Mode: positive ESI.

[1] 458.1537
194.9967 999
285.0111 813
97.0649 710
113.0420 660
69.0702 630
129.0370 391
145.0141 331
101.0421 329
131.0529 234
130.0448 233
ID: By mass alone: 97.0649 C6H9O+, 69.0702 C5H9+. RT 9.5 min.

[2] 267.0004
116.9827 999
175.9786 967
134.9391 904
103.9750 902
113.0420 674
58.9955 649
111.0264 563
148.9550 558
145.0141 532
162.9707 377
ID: No annotation. RT 9.5 min.

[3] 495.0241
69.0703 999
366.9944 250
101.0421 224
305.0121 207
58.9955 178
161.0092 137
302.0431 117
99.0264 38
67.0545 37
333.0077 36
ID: Ranked ion formulas (unconfirmed): C20H15O13S+ (score 0.20, explains 77%). By mass alone: 69.0703 C5H9+. RT 9.5 min.

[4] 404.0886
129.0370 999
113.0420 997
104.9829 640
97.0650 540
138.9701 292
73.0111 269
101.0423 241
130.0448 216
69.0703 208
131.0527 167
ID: Ranked ion formulas (unconfirmed): C22H18N3OS2+ (score 0.30, explains 80%). By mass alone: 97.0650 C6H9O+, 69.0703 C5H9+. RT 9.6 min.

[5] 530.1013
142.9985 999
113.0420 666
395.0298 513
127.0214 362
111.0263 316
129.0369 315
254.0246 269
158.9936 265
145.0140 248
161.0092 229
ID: Ranked ion formulas (unconfirmed): C18H28NO13S2+ (score 0.37, explains 100%). RT 9.8 min.

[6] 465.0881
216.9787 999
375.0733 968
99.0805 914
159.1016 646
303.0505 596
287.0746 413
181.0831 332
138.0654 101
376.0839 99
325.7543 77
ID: By mass alone: 159.1016 C8H15O3+, 99.0805 C6H11O+. RT 9.9 min.

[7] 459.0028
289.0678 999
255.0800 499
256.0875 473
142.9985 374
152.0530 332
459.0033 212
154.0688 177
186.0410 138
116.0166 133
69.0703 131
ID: By mass alone: 69.0703 C5H9+. RT 11.1 min.

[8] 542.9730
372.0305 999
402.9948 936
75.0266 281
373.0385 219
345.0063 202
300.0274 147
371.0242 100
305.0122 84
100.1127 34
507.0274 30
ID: Ranked ion formulas (unconfirmed): C14H16NaO17S2+ (score 0.09, explains 78%). RT 11.1 min.

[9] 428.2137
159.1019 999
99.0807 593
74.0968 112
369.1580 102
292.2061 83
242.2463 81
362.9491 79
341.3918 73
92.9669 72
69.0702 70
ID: Ranked ion formulas (unconfirmed): C17H34NO11+ (score 0.35, explains 52%). By mass alone: 159.1019 C8H15O3+, 99.0807 C6H11O+, 74.0968 C4H12N+, 69.0702 C5H9+. RT 11.3 min.

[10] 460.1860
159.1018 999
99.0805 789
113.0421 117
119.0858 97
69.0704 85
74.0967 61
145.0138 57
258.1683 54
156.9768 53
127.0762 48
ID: By mass alone: 159.1018 C8H15O3+, 145.0138 C5H5O5+, 119.0858 C9H11+, 99.0805 C6H11O+, 74.0967 C4H12N+, 69.0704 C5H9+. RT 11.4 min.

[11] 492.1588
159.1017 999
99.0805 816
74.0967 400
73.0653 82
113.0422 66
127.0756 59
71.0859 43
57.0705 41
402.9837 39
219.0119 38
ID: Ranked ion formulas (unconfirmed): C26H26N3O5S+ (score 0.28, explains 78%). By mass alone: 159.1017 C8H15O3+, 127.0756 C7H11O2+, 99.0805 C6H11O+, 74.0967 C4H12N+, 73.0653 C4H9O+. RT 11.6 min.

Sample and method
Acquired on: Q Exactive
Sample metadata: extract: methanol-water 4:1; material: Onions; method: reverse phase C18, positive ESI, Q Exactive
Dataset: Burger ingredients common human diet
MassIVE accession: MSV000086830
